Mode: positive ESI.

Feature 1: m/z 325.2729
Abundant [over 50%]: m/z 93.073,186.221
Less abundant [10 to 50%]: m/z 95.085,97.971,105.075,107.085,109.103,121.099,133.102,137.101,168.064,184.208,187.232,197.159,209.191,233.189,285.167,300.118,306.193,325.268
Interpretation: By mass alone: 107.085 C8H11+, 95.085 C7H11+. Formula: undetermined. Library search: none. Observed at 6.9 min.

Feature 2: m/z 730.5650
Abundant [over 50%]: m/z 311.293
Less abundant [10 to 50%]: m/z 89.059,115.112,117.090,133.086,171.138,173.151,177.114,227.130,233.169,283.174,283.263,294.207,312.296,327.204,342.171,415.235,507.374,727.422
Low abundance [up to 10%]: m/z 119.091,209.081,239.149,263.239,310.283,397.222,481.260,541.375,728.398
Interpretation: Tentative composition C37H80NO12+. A better scan would help confirm this. Observed at 7.0 min.
Assigned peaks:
  m/z 397.222 C21H33O7+
  m/z 327.204 C17H29NO5+•
  m/z 311.293 C20H39O2+
  m/z 294.207 C17H28NO3+
  m/z 283.263 C18H35O2+
  m/z 283.174 C12H27O7+
  m/z 239.149 C10H23O6+
  m/z 227.130 C15H17NO+•
  m/z 209.081 C11H13O4+
  m/z 171.138 C10H19O2+
  m/z 133.086 C6H13O3+
  m/z 117.090 C6H13O2+
  m/z 115.112 C7H15O+
  m/z 89.059 C4H9O2+

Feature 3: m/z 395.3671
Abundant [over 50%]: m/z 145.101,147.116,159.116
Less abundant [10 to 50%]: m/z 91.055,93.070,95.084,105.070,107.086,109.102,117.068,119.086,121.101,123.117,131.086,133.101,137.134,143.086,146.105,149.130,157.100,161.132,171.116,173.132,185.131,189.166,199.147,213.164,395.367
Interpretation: Tentative composition C29H47+. Likely class: Steroids and steroid derivatives. Observed at 7.0 min.
Ranked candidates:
  19% Ikshusterol, CCC(CCC(C)C1CCC2C3C(O)C=C4CC(O)CCC4(C)C3CCC12C)C(C)C as [M+H-2H2O]+
  4% Stigmast-4-ene-3,6-diol, CCC(CCC(C)C1CCC2C3CC(O)C4=CC(O)CCC4(C)C3CCC12C)C(C)C as [M+H-2H2O]+
  4% CCC(CCC(C)C1CCC2C3C=CC4=CC=CCC4(C)C3CCC12C)C(C)C as [M+H]+
  73% not listed
Assigned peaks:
  m/z 395.367 C29H47+ (precursor)
  m/z 213.164 C16H21+
  m/z 199.147 C15H19+
  m/z 173.132 C13H17+
  m/z 171.116 C13H15+
  m/z 161.132 C12H17+
  m/z 159.116 C12H15+
  m/z 147.116 C11H15+
  m/z 145.101 C11H13+
  m/z 143.086 C11H11+
  m/z 137.134 C10H17+
  m/z 133.101 C10H13+
  m/z 131.086 C10H11+
  m/z 123.117 C9H15+
  m/z 121.101 C9H13+
  m/z 119.086 C9H11+
  m/z 109.102 C8H13+
  m/z 107.086 C8H11+
  m/z 105.070 C8H9+
  m/z 93.070 C7H9+
  m/z 91.055 C7H7+

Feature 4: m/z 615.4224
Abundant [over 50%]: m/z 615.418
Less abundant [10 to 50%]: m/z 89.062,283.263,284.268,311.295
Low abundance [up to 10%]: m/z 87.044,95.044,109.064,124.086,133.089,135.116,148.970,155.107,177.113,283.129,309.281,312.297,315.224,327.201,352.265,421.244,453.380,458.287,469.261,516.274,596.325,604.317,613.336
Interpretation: By mass alone: 155.107 C9H15O2+, 135.116 C10H15+, 124.086 C6H10N3+, 87.044 C4H7O2+. Formula: undetermined. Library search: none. Observed at 7.0 min.

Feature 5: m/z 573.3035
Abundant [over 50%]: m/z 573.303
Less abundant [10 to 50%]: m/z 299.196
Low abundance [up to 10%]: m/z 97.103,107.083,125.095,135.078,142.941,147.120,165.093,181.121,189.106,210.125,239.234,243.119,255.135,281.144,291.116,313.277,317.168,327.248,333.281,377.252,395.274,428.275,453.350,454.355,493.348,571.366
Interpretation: Precursor loses SO3 to 493.348. Formula: undetermined. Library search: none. Observed at 7.1 min.

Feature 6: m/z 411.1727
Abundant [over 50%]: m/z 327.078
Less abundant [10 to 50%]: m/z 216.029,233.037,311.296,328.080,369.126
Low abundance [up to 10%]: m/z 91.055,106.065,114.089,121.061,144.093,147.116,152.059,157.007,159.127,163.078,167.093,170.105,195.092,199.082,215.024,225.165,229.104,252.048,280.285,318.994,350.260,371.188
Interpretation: Tentatively Bis(2-isopropylphenyl) phenyl phosphate, CC(C)c1ccccc1OP(=O)(Oc1ccccc1)Oc1ccccc1C(C)C or a related isomer (C24H27O4P, [M+H]+). Observed at 7.2 min.
Ranked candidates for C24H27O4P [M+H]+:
  34% Bis(2-isopropylphenyl) phenyl phosphate, CC(C)c1ccccc1OP(=O)(Oc1ccccc1)Oc1ccccc1C(C)C
  8% CC(C)c1ccc(OP(=O)(Oc2ccccc2)Oc2ccccc2C(C)C)cc1
  6% CC(C)c1cccc(OP(=O)(Oc2ccccc2)Oc2ccccc2C(C)C)c1
  4% [2,4-di(propan-2-yl)phenyl] diphenyl phosphate, CC(C)c1ccc(OP(=O)(Oc2ccccc2)Oc2ccccc2)c(C(C)C)c1
  4% [3,4-di(propan-2-yl)phenyl] diphenyl phosphate, CC(C)c1ccc(OP(=O)(Oc2ccccc2)Oc2ccccc2)cc1C(C)C
  44% not listed
Assigned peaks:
  m/z 369.126 C21H22O4P+
  m/z 327.078 C18H16O4P+
  m/z 233.037 C12H10O3P+
  m/z 225.165 C17H21+
  m/z 147.116 C11H15+
  m/z 91.055 C7H7+

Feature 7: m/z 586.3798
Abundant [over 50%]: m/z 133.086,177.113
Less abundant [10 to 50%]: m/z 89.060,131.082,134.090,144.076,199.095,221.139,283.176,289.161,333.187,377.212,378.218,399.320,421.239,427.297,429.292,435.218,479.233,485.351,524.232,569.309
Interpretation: Tentative composition C27H56NO12+. This spectrum alone may not be enough to confirm it. Observed at 7.4 min.

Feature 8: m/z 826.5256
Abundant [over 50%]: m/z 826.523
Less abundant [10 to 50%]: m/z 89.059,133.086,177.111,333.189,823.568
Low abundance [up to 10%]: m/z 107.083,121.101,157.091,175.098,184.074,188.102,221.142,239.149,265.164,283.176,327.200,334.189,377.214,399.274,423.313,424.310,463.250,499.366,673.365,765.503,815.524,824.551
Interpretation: By mass alone: 121.101 C9H13+, 89.059 C4H9O2+. Formula: undetermined. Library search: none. Observed at 7.4 min.

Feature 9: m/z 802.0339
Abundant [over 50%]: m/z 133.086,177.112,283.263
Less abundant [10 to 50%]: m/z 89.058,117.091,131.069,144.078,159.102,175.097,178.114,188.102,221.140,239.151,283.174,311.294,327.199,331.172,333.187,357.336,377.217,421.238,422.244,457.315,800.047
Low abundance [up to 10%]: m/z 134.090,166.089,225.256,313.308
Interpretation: By mass alone: 159.102 C8H15O3+. Formula: undetermined. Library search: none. Observed at 7.4 min.

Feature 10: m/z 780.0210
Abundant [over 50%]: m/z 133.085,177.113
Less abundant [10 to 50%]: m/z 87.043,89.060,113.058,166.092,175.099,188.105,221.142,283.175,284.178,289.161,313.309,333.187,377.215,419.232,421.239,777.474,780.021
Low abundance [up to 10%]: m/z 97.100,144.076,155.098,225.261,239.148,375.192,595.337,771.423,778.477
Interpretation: By mass alone: 144.076 C5H10N3O2+, 97.100 C7H13+, 89.060 C4H9O2+. Formula: undetermined. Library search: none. Observed at 7.4 min.

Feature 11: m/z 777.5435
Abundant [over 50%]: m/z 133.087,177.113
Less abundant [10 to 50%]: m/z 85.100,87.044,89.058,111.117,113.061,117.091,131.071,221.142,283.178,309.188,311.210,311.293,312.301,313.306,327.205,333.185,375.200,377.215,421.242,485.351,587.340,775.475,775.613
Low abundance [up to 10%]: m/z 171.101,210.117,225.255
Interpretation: By mass alone: 133.087 C6H13O3+, 131.071 C6H11O3+, 111.117 C8H15+, 87.044 C4H7O2+, 85.100 C6H13+. Formula: undetermined. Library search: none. Observed at 7.4 min.

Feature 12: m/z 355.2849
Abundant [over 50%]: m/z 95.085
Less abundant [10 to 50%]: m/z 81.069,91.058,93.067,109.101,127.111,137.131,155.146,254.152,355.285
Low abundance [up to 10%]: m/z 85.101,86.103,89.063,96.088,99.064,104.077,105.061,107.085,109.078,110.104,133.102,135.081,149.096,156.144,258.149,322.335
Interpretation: C21H39O4+; most likely C21H40O5 as [M+H-H2O]+. No structure assigned. Likely class: Glycerolipids. Observed at 7.5 min.
Assigned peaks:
  m/z 355.285 C21H39O4+ (precursor)
  m/z 149.096 C10H13O+
  m/z 135.081 C9H11O+
  m/z 133.102 C10H13+
  m/z 127.111 C8H15O+
  m/z 109.101 C8H13+
  m/z 107.085 C8H11+
  m/z 95.085 C7H11+
  m/z 85.101 C6H13+
  m/z 81.069 C6H9+

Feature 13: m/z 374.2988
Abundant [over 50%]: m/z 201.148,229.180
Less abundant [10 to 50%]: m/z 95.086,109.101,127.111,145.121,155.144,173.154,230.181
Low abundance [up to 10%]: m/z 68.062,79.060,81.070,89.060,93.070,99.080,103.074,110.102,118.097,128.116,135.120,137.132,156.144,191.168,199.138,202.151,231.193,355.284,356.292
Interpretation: By mass alone: 173.154 C10H21O2+, 155.144 C10H19O+, 137.132 C10H17+, 109.101 C8H13+, 95.086 C7H11+, 93.070 C7H9+, 89.060 C4H9O2+. Formula: undetermined. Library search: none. Observed at 7.5 min.

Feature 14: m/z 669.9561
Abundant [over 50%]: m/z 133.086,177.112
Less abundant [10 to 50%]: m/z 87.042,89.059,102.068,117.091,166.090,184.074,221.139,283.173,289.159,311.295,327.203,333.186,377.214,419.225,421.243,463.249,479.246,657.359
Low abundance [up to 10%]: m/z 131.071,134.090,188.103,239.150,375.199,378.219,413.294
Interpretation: By mass alone: 131.071 C6H11O3+, 89.059 C4H9O2+. Formula: undetermined. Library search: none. Observed at 7.5 min.

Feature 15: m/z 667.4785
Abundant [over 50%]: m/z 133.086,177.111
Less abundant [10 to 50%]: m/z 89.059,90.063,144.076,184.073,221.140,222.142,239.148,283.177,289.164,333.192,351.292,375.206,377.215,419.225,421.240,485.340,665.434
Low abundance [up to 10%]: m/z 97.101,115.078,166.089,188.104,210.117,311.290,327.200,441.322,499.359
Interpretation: By mass alone: 144.076 C5H10N3O2+, 133.086 C6H13O3+, 97.101 C7H13+, 89.059 C4H9O2+. Formula: undetermined. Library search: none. Observed at 7.5 min.

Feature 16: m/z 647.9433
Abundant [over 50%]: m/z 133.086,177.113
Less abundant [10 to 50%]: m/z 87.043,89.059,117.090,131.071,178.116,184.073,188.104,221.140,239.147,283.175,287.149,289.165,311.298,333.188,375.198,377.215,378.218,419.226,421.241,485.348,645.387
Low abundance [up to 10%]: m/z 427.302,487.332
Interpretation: By mass alone: 131.071 C6H11O3+, 89.059 C4H9O2+, 87.043 C4H7O2+. Formula: undetermined. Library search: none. Observed at 7.5 min.

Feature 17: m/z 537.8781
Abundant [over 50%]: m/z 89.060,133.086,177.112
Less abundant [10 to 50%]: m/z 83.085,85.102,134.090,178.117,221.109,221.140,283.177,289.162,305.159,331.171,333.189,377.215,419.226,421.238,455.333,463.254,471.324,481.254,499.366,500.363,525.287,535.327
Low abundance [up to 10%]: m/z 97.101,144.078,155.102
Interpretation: By mass alone: 97.101 C7H13+, 89.060 C4H9O2+, 85.102 C6H13+, 83.085 C6H11+. Formula: undetermined. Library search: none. Observed at 7.6 min.

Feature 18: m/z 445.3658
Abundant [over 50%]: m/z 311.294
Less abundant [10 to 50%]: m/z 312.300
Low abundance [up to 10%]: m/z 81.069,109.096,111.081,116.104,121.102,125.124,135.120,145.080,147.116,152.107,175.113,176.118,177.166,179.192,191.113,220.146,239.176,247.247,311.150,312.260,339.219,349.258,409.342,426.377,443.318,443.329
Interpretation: Tentative composition C29H49O3+. A better scan would help confirm this. Observed at 7.7 min.
Assigned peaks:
  m/z 311.294 C20H39O2+
  m/z 121.102 C9H13+
  m/z 111.081 C7H11O+
  m/z 81.069 C6H9+

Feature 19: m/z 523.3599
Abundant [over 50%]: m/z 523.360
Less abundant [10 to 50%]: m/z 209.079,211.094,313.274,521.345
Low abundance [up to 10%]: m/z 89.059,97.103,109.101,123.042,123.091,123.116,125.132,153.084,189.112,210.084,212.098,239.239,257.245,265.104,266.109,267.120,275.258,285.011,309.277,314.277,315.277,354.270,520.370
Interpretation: Tentative composition C28H52NaO7+. Observed at 7.7 min.
Assigned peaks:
  m/z 523.360 C28H52NaO7+ (precursor)
  m/z 313.274 C19H37O3+
  m/z 275.258 C16H35O3+
  m/z 267.120 C12H20NaO5+
  m/z 265.104 C12H18NaO5+
  m/z 211.094 C9H16NaO4+
  m/z 209.079 C9H14NaO4+
  m/z 189.112 C9H17O4+

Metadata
Sample origin: Homo sapiens
Acquired on: maXis
Side: Left
Method: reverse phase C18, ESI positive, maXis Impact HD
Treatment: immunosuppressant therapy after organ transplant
Clinical group: transplant recipients, chronic illness
Time: clinic visit
Material: face skin swab
Extract: methanol 100%
Project: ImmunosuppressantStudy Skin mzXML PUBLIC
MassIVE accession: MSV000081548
